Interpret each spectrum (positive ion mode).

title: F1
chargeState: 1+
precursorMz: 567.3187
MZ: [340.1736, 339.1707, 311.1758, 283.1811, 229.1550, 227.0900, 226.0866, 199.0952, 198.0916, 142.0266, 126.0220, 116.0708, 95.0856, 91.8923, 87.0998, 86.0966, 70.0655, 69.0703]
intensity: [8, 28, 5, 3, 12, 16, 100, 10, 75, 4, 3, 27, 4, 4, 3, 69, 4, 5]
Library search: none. Ranked ion formulas (unconfirmed): C31H43N4O6+ 0.22. Fragments with one fitting formula: 116.0708 C5H10NO2+, 86.0966 C5H12N+. tR 4.5 min.

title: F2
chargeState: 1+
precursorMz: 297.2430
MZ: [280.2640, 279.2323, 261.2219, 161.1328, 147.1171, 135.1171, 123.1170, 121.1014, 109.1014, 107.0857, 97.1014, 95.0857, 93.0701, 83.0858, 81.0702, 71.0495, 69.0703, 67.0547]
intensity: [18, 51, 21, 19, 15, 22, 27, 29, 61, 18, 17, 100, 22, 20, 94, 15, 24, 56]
Tentatively the lipid FA 18:1;O2 (C18H34O4, [M+H-H2O]+). tR 4.4 min.
Peaks: 279.2323 C18H31O2+ loss of H2O | 261.2219 C18H29O+ loss of 2 H2O | 161.1328 C12H17+ | 147.1171 C11H15+ | 135.1171 C10H15+ | 123.1170 C9H15+ | 109.1014 C8H13+ | 107.0857 C8H11+ | 97.1014 C7H13+ | 95.0857 C7H11+ | 93.0701 C7H9+ | 83.0858 C6H11+ | 81.0702 C6H9+ | 71.0495 C4H7O+ | 69.0703 C5H9+ | 67.0547 C5H7+

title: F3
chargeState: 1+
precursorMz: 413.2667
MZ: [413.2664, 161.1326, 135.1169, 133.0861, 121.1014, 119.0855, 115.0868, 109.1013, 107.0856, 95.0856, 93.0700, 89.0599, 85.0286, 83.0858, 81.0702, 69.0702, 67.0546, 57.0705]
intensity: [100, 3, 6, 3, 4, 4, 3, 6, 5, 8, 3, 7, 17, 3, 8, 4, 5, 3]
Tentative composition C24H38NaO4+. This scan alone may not settle the call. tR 4.5 min.
Peaks: 413.2664 precursor | 161.1326 C12H17+ | 135.1169 C10H15+ | 119.0855 C9H11+ | 109.1013 C8H13+ | 107.0856 C8H11+ | 95.0856 C7H11+ | 93.0700 C7H9+ | 85.0286 C4H5O2+ | 83.0858 C6H11+ | 81.0702 C6H9+ | 69.0702 C5H9+ | 67.0546 C5H7+ | 57.0705 C4H9+
Ranked candidates for C24H38O4 [M+Na]+: 3a,7k-chenodeoxy-cholic-acid, CC(CCC(=O)O)C1CCC2C3C(=O)CC4CC(O)CCC4(C)C3CCC12C (0.08) | 12alpha-hydroxy-3-oxo-5beta-cholan-24-oate, CC(CCC(=O)O)C1CCC2C3CCC4CC(=O)CCC4(C)C3CC(O)C12C (0.04) | none of these (0.88)

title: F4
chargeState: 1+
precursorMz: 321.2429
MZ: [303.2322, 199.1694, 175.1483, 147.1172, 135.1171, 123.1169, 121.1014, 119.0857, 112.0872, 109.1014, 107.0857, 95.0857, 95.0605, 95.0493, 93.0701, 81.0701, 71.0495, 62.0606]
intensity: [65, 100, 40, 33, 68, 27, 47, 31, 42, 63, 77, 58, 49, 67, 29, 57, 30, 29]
Likely formula C20H32O3 ([M+H]+, ion C20H33O3+). tR 4.5 min.
Peaks: 303.2322 C20H31O2+ loss of H2O | 199.1694 C12H23O2+ | 175.1483 C13H19+ | 147.1172 C11H15+ | 135.1171 C10H15+ | 123.1169 C9H15+ | 119.0857 C9H11+ | 109.1014 C8H13+ | 107.0857 C8H11+ | 95.0857 C7H11+ | 95.0493 C6H7O+ | 93.0701 C7H9+ | 81.0701 C6H9+ | 71.0495 C4H7O+

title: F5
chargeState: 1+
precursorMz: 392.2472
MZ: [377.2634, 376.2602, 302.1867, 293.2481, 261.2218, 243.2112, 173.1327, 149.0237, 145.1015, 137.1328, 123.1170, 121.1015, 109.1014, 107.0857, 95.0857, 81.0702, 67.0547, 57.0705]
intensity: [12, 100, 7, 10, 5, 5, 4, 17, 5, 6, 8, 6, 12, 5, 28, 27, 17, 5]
Tentative composition C19H38NO5S+. This scan alone may not settle the call. Much of the strong signal is not assigned to this ion. tR 4.5 min.

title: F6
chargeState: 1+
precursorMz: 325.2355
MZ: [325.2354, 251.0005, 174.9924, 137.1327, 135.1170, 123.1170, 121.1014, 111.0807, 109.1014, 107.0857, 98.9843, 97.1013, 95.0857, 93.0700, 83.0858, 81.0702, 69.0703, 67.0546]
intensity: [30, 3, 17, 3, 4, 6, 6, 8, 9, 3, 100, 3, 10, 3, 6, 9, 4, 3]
Tentative composition C17H34NaO4+. This scan alone may not settle the call. tR 4.5 min.

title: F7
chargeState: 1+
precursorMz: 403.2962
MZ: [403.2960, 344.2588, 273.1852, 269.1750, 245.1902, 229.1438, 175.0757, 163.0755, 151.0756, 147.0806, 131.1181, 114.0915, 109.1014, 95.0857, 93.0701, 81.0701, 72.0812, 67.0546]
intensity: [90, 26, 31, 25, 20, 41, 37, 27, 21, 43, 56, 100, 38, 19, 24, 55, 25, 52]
Tentative composition C24H39N2O3+. tR 4.4 min.
Peaks: 403.2960 precursor | 344.2588 C22H34NO2+ loss of C2H5NO | 273.1852 C18H25O2+ | 245.1902 C17H25O+ | 175.0757 C11H11O2+ | 163.0755 C10H11O2+ | 151.0756 C9H11O2+ | 147.0806 C10H11O+ | 131.1181 C6H15N2O+ | 114.0915 C6H12NO+ | 109.1014 C8H13+ | 95.0857 C7H11+ | 93.0701 C7H9+ | 81.0701 C6H9+ | 72.0812 C4H10N+ | 67.0546 C5H7+

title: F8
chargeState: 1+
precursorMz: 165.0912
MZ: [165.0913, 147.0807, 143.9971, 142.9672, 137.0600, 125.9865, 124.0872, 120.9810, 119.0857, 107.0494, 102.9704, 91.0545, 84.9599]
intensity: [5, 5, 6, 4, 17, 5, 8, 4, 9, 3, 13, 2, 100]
Composition C10H13O2+; not identified further. Much of the strong signal is not assigned to this ion. tR 4.5 min.

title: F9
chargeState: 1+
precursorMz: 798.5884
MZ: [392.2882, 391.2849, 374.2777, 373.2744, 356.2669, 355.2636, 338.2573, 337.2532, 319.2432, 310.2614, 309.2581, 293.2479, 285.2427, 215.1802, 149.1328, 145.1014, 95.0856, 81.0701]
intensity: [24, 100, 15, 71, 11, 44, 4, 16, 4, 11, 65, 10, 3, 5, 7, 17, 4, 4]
Likely 12-Ketolithocholic acid, CC(CCC(=O)O)C1CCC2C3CCC4CC(O)CCC4(C)C3CC(=O)C12C or a close isomer (C24H38O4, [2M+NH4]+). Likely class: Steroids and steroid derivatives. This ion alone may not settle the call. tR 4.5 min.
Peaks: 391.2849 C24H39O4+ | 373.2744 C24H37O3+ | 355.2636 C24H35O2+ | 337.2532 C24H33O+ | 309.2581 C23H33+ | 293.2479 C19H33O2+ | 215.1802 C16H23+ | 149.1328 C11H17+ | 145.1014 C11H13+ | 95.0856 C7H11+ | 81.0701 C6H9+

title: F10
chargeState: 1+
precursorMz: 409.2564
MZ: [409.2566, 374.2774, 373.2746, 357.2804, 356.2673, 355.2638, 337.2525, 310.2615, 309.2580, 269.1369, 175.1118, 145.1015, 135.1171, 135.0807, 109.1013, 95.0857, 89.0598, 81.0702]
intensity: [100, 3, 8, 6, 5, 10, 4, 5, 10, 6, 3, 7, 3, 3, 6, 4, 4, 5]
Likely formula C21H38O6 ([M+Na]+, ion C21H38NaO6+). This ion alone may not settle the call. tR 4.5 min.
Peaks: 409.2566 precursor | 269.1369 C12H22NaO5+ | 175.1118 C12H15O+ | 145.1015 C11H13+ | 135.1171 C10H15+ | 135.0807 C9H11O+ | 109.1013 C8H13+ | 95.0857 C7H11+ | 81.0702 C6H9+

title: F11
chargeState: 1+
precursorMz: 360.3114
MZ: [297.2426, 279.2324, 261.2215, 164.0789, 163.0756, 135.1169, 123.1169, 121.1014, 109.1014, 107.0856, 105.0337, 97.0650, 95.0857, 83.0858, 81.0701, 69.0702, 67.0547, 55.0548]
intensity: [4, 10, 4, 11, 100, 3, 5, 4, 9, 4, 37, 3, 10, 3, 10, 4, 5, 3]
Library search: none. Ranked ion formulas (unconfirmed): C20H42NO4+ 0.87. If right, neutral C20H38O4, [M+NH4]+. Under C20H42NO4+: fragment formulas: 279.2324 C18H31O2+, 123.1169 C9H15+, 109.1014 C8H13+, 105.0337 C7H5O+, 95.0857 C7H11+, 81.0701 C6H9+, 69.0702 C5H9+, 67.0547 C5H7+. tR 4.4 min.

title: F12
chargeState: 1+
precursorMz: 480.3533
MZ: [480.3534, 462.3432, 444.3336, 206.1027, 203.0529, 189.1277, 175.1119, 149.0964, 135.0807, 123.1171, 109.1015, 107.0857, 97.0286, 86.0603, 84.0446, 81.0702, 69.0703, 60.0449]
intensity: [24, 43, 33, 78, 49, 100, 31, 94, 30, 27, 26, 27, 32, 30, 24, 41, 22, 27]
Composition C24H50NO8+; not identified further. This scan alone may not settle the call. tR 4.4 min.
Peaks: 480.3534 precursor | 462.3432 C24H48NO7+ loss of H2O | 444.3336 C24H46NO6+ loss of 2 H2O | 206.1027 C8H16NO5+ | 189.1277 C13H17O+ | 175.1119 C12H15O+ | 149.0964 C10H13O+ | 135.0807 C9H11O+ | 123.1171 C9H15+ | 109.1015 C8H13+ | 107.0857 C8H11+ | 97.0286 C5H5O2+ | 86.0603 C4H8NO+ | 84.0446 C4H6NO+ | 81.0702 C6H9+ | 69.0703 C5H9+ | 60.0449 C2H6NO+

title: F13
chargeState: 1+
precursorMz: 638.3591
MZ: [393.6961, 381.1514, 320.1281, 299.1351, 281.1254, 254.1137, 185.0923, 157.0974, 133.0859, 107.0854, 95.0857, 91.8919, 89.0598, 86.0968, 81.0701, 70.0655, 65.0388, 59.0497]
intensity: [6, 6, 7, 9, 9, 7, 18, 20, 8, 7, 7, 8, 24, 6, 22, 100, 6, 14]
Tentative composition C31H52N5O7S+. tR 4.5 min.
Peaks: 299.1351 C12H19N4O5+ | 281.1254 C12H17N4O4+ | 254.1137 C11H16N3O4+ | 185.0923 C8H13N2O3+ | 157.0974 C7H13N2O2+ | 107.0854 C8H11+ | 95.0857 C7H11+ | 86.0968 C5H12N+ | 81.0701 C6H9+ | 70.0655 C4H8N+ | 65.0388 C5H5+ | 59.0497 C3H7O+
Ranked candidates for C31H51N5O7S [M+H]+: CC(S(=O)O)C1(NC(=O)NC(C(=O)N2CCCC2C(=O)NC(CCC2CC2)C(=O)C(=O)NC2CC2)C(C)(C)C)CCCCC1 (0.10) | none of these (0.90)

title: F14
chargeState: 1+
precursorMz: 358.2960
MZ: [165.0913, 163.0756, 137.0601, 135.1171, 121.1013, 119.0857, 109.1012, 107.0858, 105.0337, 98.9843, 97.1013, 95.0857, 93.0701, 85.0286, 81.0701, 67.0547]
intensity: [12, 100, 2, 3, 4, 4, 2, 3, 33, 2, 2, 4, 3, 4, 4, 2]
Tentative composition C20H40NO4+. This scan alone may not settle the call. tR 4.5 min.
Peaks: 165.0913 C10H13O2+ | 163.0756 C10H11O2+ | 119.0857 C9H11+ | 105.0337 C7H5O+

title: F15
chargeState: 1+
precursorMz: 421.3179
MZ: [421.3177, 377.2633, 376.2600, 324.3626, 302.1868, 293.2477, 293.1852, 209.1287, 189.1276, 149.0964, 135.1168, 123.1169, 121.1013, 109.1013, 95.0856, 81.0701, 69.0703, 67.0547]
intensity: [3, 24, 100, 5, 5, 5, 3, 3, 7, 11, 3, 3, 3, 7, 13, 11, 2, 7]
Tentative composition C23H41N4O3+. This scan alone may not settle the call. tR 4.5 min.
Peaks: 421.3177 precursor | 376.2600 C21H34N3O3+ loss of C2H7N | 293.2477 C19H33O2+ | 189.1276 C13H17O+ | 149.0964 C10H13O+ | 109.1013 C8H13+ | 95.0856 C7H11+ | 81.0701 C6H9+ | 67.0547 C5H7+

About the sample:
Sample origin: Mus musculus
Instrument: Q Exactive
Method: C18 positive mode DDA Q Exactive
Material: feces
Data set: Maternal Infant Mouse Antibiotics
Keywords: antibiotics, milk
Repository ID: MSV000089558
